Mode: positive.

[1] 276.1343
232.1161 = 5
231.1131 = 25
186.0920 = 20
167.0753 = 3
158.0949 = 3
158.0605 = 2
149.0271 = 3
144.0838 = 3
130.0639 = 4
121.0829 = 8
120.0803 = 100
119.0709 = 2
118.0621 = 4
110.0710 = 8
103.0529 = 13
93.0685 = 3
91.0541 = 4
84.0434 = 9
Tentatively Cyclo(S-Phe-S-Gln), NC(=O)CCC1NC(=O)C(Cc2ccccc2)NC1=O or a related isomer (C14H17N3O3, [M+H]+). Class: Carboxylic acids and derivatives. (p = 0.63). Eluted at 112 s.
Chance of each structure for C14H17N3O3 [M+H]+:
- Cyclo(S-Phe-S-Gln), NC(=O)CCC1NC(=O)C(Cc2ccccc2)NC1=O 0.63
- not listed 0.37
Fragment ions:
- 84.0434 C4H6NO+
- 103.0529 C8H7+
- 110.0710 C5H8N3+
- 118.0621 C3H8N3O2+
- 120.0803 C8H10N+
- 186.0920 C12H12NO+ (loss of C2H6N2O2)
- 231.1131 C13H15N2O2+ (loss of CH3NO)

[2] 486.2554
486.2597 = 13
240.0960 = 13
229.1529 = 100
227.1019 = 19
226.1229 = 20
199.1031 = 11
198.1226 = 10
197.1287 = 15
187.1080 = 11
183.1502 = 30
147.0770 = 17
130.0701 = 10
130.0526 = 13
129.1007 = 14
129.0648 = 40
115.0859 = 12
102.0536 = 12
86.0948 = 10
C21H36N5O8+; most likely C21H35N5O8 as [M+H]+. No structure assigned. This scan alone may not settle the call. (p = 0.92). Eluted at 117 s.
Fragment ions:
- 86.0948 C5H12N+
- 115.0859 C5H11N2O+
- 129.0648 C5H9N2O2+
- 147.0770 C5H11N2O3+
- 183.1502 C10H19N2O+
- 187.1080 C8H15N2O3+
- 197.1287 C10H17N2O2+
- 198.1226 C9H16N3O2+
- 199.1031 C4H15N4O5+
- 226.1229 C15H16NO+
- 227.1019 C10H15N2O4+
- 229.1529 C11H21N2O3+
- 486.2597 C21H36N5O8+ precursor

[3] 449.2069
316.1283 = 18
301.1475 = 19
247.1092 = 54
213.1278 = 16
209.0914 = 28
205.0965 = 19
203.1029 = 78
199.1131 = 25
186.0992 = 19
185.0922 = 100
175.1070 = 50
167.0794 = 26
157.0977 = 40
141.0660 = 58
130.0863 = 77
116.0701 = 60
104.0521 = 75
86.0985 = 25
Tentatively CSCCC(NC(=O)C(NC(=O)C(N)C(C)O)C(C)O)C(=O)N1CCCC1C(=O)O or a related isomer (C18H32N4O7S, [M+H]+). Class: Carboxylic acids and derivatives. (p = 0.55). Eluted at 117 s.
Chance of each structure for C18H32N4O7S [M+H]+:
- CSCCC(NC(=O)C(NC(=O)C(N)C(C)O)C(C)O)C(=O)N1CCCC1C(=O)O 0.55
- not listed 0.45
Fragment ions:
- 104.0521 C4H10NS+
- 116.0701 C5H10NO2+
- 130.0863 C6H12NO2+
- 141.0660 C6H9N2O2+
- 157.0977 C7H13N2O2+
- 175.1070 C7H15N2O3+
- 185.0922 C8H13N2O3+
- 203.1029 C8H15N2O4+
- 205.0965 C11H13N2O2+
- 209.0914 C10H13N2O3+
- 213.1278 C15H17O+
- 247.1092 C10H19N2O3S+
- 316.1283 C16H18N3O4+

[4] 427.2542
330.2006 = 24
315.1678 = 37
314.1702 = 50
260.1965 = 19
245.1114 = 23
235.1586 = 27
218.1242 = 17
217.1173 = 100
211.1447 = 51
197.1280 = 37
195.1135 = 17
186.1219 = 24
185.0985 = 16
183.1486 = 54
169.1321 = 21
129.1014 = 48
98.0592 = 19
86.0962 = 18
C20H35N4O6+; most likely C20H34N4O6 as [M+H]+. No structure assigned. This scan alone may not settle the call. (p = 0.88). Eluted at 122 s.
Fragment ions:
- 86.0962 C5H12N+
- 98.0592 C5H8NO+
- 129.1014 C6H13N2O+
- 169.1321 C9H17N2O+
- 183.1486 C10H19N2O+
- 186.1219 C8H16N3O2+
- 195.1135 C10H15N2O2+
- 197.1280 C10H17N2O2+
- 211.1447 C11H19N2O2+
- 217.1173 C9H17N2O4+
- 245.1114 C10H17N2O5+
- 260.1965 C12H26N3O3+
- 314.1702 C14H24N3O5+
- 330.2006 C15H28N3O5+ (loss of C5H7NO)

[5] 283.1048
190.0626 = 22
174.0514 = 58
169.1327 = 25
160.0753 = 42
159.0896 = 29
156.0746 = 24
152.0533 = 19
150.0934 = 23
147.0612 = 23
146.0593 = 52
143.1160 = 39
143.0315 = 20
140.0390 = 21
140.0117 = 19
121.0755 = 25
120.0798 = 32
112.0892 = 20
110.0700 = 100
[M+Na]+ of C14H16N2O3; probably cyclo(tyrosyl-prolyl), O=C1NC(Cc2ccc(O)cc2)C(=O)N2CCCC12 or a near isomer. Class: Carboxylic acids and derivatives. This ion alone may not settle the call. (p = 0.85). Eluted at 128 s.
Fragment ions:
- 159.0896 C8H12N2Na+
- 160.0753 C10H10NO+
- 174.0514 C8H9NNaO2+
- 190.0626 C12H9NNa+ (loss of C2H7NO3)

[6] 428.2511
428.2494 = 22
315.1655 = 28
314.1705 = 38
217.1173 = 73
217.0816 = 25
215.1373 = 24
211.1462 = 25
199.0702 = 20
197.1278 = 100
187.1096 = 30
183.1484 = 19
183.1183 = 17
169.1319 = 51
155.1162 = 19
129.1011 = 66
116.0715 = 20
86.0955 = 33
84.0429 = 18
C19H34N5O6+; most likely C19H33N5O6 as [M+H]+. No structure assigned. Class: Polypeptides. This scan alone may not settle the call. (p = 0.88). Eluted at 128 s.
Chance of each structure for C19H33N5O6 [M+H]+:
- CCC(C)C(NC(=O)C(C)N)C(=O)N1CCCC1C(=O)NC(CCC(N)=O)C(=O)O (in silico) 0.11
- CC(C)CC(NC(=O)C(C)N)C(=O)N1CCCC1C(=O)NC(CCC(N)=O)C(=O)O (in silico) 0.07
- not listed 0.82
Fragment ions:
- 86.0955 C5H12N+
- 116.0715 C5H10NO2+
- 183.1183 C14H15+
- 183.1484 C10H19N2O+
- 187.1096 C8H15N2O3+
- 197.1278 C10H17N2O2+
- 217.0816 C8H13N2O5+
- 217.1173 C9H17N2O4+
- 314.1705 C14H24N3O5+
- 315.1655 C13H23N4O5+
- 428.2494 C19H34N5O6+ precursor

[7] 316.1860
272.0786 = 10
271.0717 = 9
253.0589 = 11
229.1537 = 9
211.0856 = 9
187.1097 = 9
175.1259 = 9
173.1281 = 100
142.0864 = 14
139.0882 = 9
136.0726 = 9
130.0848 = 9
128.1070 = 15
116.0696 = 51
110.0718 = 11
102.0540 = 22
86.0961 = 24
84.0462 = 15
C14H26N3O5+; most likely C14H25N3O5 as [M+H]+. No structure assigned. This scan alone may not settle the call. (p = 0.91). Eluted at 133 s.
Fragment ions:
- 84.0462 C4H6NO+
- 86.0961 C5H12N+
- 102.0540 C4H8NO2+
- 110.0718 C5H8N3+
- 116.0696 C5H10NO2+
- 128.1070 C7H14NO+
- 130.0848 C6H12NO2+
- 136.0726 C3H10N3O3+
- 139.0882 C7H11N2O+
- 142.0864 C7H12NO2+
- 173.1281 C8H17N2O2+
- 229.1537 C11H21N2O3+ (loss of C3H5NO2)

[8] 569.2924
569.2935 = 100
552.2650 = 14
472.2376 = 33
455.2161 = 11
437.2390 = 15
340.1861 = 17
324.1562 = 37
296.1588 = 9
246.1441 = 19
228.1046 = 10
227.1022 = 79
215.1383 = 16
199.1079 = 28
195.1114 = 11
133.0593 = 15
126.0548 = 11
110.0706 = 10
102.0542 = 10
C25H41N6O9+; most likely C25H40N6O9 as [M+H]+. No structure assigned. Class: Polypeptides. (p = 0.85). Eluted at 136 s.
Chance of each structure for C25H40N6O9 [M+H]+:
- CCC(C)C(NC(=O)C(CCC(=O)O)NC(=O)C1CCCN1C(=O)C1CCCN1)C(=O)NC(CC(N)=O)C(=O)O 0.20
- CC(C)CC(NC(=O)C(CCC(=O)O)NC(=O)C1CCCN1C(=O)C1CCCN1)C(=O)NC(CC(N)=O)C(=O)O (in silico) 0.04
- not listed 0.76
Fragment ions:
- 102.0542 C4H8NO2+
- 110.0706 C5H8N3+
- 126.0548 C6H8NO2+
- 199.1079 C9H15N2O3+
- 215.1383 C10H19N2O3+
- 246.1441 C10H20N3O4+
- 324.1562 C15H22N3O5+
- 455.2161 C20H31N4O8+
- 472.2376 C20H34N5O8+ (loss of C5H7NO)
- 552.2650 C25H38N5O9+ (loss of NH3)
- 569.2935 C25H41N6O9+ precursor

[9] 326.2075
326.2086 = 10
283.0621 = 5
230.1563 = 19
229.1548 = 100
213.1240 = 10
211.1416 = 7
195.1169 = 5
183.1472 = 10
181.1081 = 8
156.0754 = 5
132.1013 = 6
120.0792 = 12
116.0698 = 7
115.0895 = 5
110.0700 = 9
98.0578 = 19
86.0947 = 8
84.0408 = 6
C16H28N3O4+; most likely C16H27N3O4 as [M+H]+. No structure assigned. (p = 0.84). Eluted at 137 s.
Fragment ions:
- 86.0947 C5H12N+
- 110.0700 C5H8N3+
- 116.0698 C5H10NO2+
- 120.0792 C8H10N+
- 132.1013 C6H14NO2+
- 156.0754 C6H10N3O2+
- 183.1472 C10H19N2O+
- 195.1169 C15H15+
- 213.1240 C10H17N2O3+
- 229.1548 C11H21N2O3+ (loss of C5H7NO)

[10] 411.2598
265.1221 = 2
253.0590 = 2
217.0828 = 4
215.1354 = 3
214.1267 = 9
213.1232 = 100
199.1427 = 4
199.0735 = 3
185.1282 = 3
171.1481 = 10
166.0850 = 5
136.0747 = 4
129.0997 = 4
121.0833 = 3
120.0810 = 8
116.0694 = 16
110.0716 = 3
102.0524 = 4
[M+H]+ of C20H34N4O5; probably CC(C)C(N)C(=O)NC(C(=O)N1CCCC1C(=O)N1CCCC1C(=O)O)C(C)C or a near isomer. Class: Polypeptides. (p = 0.74). Eluted at 141 s.
Chance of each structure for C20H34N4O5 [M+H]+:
- CC(C)C(N)C(=O)NC(C(=O)N1CCCC1C(=O)N1CCCC1C(=O)O)C(C)C 0.74
- not listed 0.26
Fragment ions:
- 120.0810 C8H10N+
- 171.1481 C9H19N2O+
- 199.1427 C10H19N2O2+
- 213.1232 C10H17N2O3+
- 217.0828 C8H13N2O5+

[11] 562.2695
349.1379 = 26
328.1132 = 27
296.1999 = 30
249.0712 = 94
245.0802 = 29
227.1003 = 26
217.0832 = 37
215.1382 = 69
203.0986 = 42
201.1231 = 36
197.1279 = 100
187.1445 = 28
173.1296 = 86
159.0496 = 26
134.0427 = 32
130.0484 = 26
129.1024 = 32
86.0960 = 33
C23H40N5O11+; most likely C23H39N5O11 as [M+H]+. No structure assigned. This scan alone may not settle the call. (p = 0.89). Eluted at 144 s.
Fragment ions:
- 86.0960 C5H12N+
- 129.1024 C6H13N2O+
- 159.0496 C4H7N4O3+
- 173.1296 C8H17N2O2+
- 187.1445 C9H19N2O2+
- 197.1279 C10H17N2O2+
- 201.1231 C9H17N2O3+
- 215.1382 C10H19N2O3+
- 217.0832 C8H13N2O5+
- 349.1379 C12H21N4O8+

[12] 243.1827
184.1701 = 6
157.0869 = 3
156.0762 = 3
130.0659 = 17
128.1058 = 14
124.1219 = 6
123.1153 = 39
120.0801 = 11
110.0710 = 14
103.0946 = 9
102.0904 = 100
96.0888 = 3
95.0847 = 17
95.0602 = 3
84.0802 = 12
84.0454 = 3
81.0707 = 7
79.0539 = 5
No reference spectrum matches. Formula: undetermined. Small ions: 84.0802 C5H10N+, 81.0707 C6H9+. Eluted at 145 s.

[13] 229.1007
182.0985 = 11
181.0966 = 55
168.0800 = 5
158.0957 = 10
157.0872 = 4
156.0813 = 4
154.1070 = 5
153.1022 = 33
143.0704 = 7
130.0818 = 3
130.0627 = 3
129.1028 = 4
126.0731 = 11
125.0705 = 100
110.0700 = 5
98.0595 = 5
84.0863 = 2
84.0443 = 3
Tentatively cyclo(methionylpropyl), CSCCC1NC(=O)C2CCCN2C1=O or a related isomer (C10H16N2O2S, [M+H]+). (p = 0.53). Eluted at 150 s.
Chance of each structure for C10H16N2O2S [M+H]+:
- cyclo(methionylpropyl), CSCCC1NC(=O)C2CCCN2C1=O 0.53
- not listed 0.47
Fragment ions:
- 98.0595 C5H8NO+
- 125.0705 C6H9N2O+
- 153.1022 C8H13N2O+ (loss of C2H4OS)
- 181.0966 C9H13N2O2+ (loss of CH4S)

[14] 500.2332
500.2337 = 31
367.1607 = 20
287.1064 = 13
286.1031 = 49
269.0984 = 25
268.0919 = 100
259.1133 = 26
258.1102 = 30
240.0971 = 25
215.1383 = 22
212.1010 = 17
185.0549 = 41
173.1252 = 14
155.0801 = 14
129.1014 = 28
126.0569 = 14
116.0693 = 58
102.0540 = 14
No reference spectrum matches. Formula: undetermined. Small ions: 126.0569 C6H8NO2+, 116.0693 C5H10NO2+, 102.0540 C4H8NO2+. Eluted at 151 s.

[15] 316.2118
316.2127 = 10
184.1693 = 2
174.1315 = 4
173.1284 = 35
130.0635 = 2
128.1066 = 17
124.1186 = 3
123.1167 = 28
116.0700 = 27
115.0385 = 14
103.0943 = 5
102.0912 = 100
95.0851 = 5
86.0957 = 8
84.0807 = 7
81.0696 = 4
C16H30NO5+; most likely C16H29NO5 as [M+H]+. No structure assigned. (p = 0.77). Eluted at 158 s.
Chance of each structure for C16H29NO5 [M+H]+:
- COC(=O)CCC(=O)OCCN1C(C)(C)CC(O)CC1(C)C 0.13
- not listed 0.87
Fragment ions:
- 81.0696 C6H9+
- 84.0807 C5H10N+
- 86.0957 C5H12N+
- 95.0851 C7H11+
- 102.0912 C5H12NO+
- 115.0385 C5H7O3+
- 116.0700 C5H10NO2+
- 123.1167 C9H15+
- 128.1066 C7H14NO+
- 316.2127 C16H30NO5+ precursor

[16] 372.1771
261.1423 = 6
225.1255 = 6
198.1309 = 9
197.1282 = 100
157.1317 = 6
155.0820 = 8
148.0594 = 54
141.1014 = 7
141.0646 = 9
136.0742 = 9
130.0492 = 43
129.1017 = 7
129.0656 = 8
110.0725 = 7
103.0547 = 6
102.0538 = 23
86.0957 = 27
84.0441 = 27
C16H26N3O7+; most likely C16H25N3O7 as [M+H]+. No structure assigned. Class: Polypeptides. (p = 0.88). Eluted at 159 s.
Chance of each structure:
- CC(C)CC(NC(=O)C1CCC(=O)N1)C(=O)NC(CCC(=O)O)C(=O)O as [M+H]+ (in silico) 0.15
- Glu-Leu-Glu, CC(C)CC(NC(=O)C(N)CCC(=O)O)C(=O)NC(CCC(=O)O)C(=O)O as [M+H-H2O]+ 0.10
- not listed 0.75
Fragment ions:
- 84.0441 C4H6NO+
- 86.0957 C5H12N+
- 102.0538 C4H8NO2+
- 110.0725 C5H8N3+
- 129.0656 C5H9N2O2+
- 129.1017 C6H13N2O+
- 130.0492 C5H8NO3+
- 136.0742 C8H10NO+
- 141.0646 C6H9N2O2+
- 141.1014 C7H13N2O+
- 148.0594 C5H10NO4+
- 155.0820 C7H11N2O2+
- 197.1282 C10H17N2O2+
- 225.1255 C11H17N2O3+
- 261.1423 C11H21N2O5+

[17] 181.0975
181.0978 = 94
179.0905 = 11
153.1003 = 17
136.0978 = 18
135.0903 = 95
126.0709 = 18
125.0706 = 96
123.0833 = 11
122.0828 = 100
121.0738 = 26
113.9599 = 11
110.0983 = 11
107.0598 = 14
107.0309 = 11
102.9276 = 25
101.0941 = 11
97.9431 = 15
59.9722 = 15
Ion formula probably C9H13N2O2+. (p = 0.84). Eluted at 164 s.
Fragment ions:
- 107.0598 C6H7N2+ (loss of C3H6O2)
- 110.0983 C7H12N+ (loss of C2HNO2)
- 125.0706 C6H9N2O+ (loss of C3H4O)
- 135.0903 C8H11N2+ (loss of CH2O2)

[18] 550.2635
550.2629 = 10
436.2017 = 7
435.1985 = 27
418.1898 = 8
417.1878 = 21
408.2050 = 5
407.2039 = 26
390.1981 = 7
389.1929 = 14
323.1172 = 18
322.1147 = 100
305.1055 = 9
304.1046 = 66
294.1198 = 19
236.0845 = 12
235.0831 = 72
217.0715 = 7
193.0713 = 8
C24H36N7O8+; most likely C24H35N7O8 as [M+H]+. No structure assigned. This scan alone may not settle the call. (p = 0.80). Eluted at 166 s.

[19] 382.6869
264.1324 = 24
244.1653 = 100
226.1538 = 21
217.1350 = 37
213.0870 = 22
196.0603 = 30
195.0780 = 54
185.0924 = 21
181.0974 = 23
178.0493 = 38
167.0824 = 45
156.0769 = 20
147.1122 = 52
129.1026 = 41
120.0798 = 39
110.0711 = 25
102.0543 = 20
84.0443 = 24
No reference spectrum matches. Formula: undetermined. Small ions: 102.0543 C4H8NO2+. Eluted at 166 s.

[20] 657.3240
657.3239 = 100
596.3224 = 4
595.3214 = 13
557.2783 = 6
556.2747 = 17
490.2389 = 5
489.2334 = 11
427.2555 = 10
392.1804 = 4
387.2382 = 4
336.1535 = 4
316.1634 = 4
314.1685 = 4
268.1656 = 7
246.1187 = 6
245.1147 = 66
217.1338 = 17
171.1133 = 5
Ion formula probably C30H46N6NaO9+. This ion alone may not settle the call. (p = 0.70). Eluted at 196 s.
Fragment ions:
- 595.3214 C29H44N6NaO6+ (loss of CH2O3)
- 657.3239 C30H46N6NaO9+ precursor

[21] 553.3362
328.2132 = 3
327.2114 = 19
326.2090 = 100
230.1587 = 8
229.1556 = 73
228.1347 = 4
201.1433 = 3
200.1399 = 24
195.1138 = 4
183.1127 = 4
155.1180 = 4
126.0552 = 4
Tentatively CCC(C)C(NC(=O)C(N)CC(N)=O)C(=O)N1CCCC1C(=O)N1CCCC1C(=O)NC(CC(C)C)C(=O)O or a related isomer (C26H44N6O7, [M+H]+). Class: Polypeptides. This scan alone may not settle the call. (p = 0.52). Eluted at 204 s.
Chance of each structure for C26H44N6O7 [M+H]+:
- CCC(C)C(NC(=O)C(N)CC(N)=O)C(=O)N1CCCC1C(=O)N1CCCC1C(=O)NC(CC(C)C)C(=O)O 0.30
- CCC(C)C(NC(=O)C1CCCN1C(=O)C1CCCN1C(=O)C(NC(=O)C(N)CC(N)=O)C(C)CC)C(=O)O (in silico) 0.09
- not listed 0.61
Fragment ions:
- 195.1138 C10H15N2O2+
- 200.1399 C9H18N3O2+
- 228.1347 C10H18N3O3+
- 229.1556 C11H21N2O3+

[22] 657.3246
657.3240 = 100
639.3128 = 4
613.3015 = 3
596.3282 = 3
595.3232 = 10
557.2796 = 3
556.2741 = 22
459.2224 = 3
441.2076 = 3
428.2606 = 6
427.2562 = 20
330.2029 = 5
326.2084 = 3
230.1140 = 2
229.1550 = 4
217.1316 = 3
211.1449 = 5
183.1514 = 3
Ion formula probably C32H45N6O9+. This ion alone may not settle the call. (p = 0.57). Eluted at 206 s.
Fragment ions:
- 183.1514 C10H19N2O+
- 211.1449 C11H19N2O2+
- 229.1550 C11H21N2O3+
- 230.1140 C9H16N3O4+
- 556.2741 C28H38N5O7+
- 595.3232 C31H43N6O6+ (loss of CH2O3)
- 613.3015 C30H41N6O8+ (loss of C2H4O)
- 639.3128 C32H43N6O8+ (loss of H2O)
- 657.3240 C32H45N6O9+ precursor

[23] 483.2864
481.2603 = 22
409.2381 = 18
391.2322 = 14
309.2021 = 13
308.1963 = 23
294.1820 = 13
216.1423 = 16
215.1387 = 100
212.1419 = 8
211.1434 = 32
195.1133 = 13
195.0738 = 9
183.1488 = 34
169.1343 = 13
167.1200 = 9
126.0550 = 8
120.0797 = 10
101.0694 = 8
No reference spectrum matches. Formula: undetermined. Small ions: 167.1200 C9H15N2O+, 101.0694 C4H9N2O+. Eluted at 211 s.

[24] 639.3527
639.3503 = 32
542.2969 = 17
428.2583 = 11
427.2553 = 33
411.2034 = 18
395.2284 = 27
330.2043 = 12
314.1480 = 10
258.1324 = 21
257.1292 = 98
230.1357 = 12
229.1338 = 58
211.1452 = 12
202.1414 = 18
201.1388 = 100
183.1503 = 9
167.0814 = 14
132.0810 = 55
C33H47N6O7+; most likely C33H46N6O7 as [M+H]+. No structure assigned. (p = 0.79). Eluted at 231 s.
Fragment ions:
- 132.0810 C9H10N+
- 167.0814 C8H11N2O2+
- 183.1503 C10H19N2O+
- 201.1388 C13H17N2+
- 211.1452 C11H19N2O2+
- 229.1338 C14H17N2O+
- 257.1292 C15H17N2O2+
- 542.2969 C28H40N5O6+ (loss of C5H7NO)
- 639.3503 C33H47N6O7+ precursor

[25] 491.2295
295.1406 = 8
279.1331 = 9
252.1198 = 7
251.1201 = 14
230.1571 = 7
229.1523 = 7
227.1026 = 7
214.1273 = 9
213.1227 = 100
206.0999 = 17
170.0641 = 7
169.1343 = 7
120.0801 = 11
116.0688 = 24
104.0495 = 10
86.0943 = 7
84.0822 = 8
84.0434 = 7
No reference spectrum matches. Formula: undetermined. Small ions: 116.0688 C5H10NO2+, 84.0822 C5H10N+. Eluted at 236 s.

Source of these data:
Source given for the study: environmental samples
MS platform: maXis
Study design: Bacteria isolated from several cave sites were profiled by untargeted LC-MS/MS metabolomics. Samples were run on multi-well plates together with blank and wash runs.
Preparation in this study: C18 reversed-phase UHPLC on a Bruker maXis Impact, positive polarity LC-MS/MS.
Setting: cave
Material: bacterial isolate
Project: Cave Bacteria Metabolic Profiling
MassIVE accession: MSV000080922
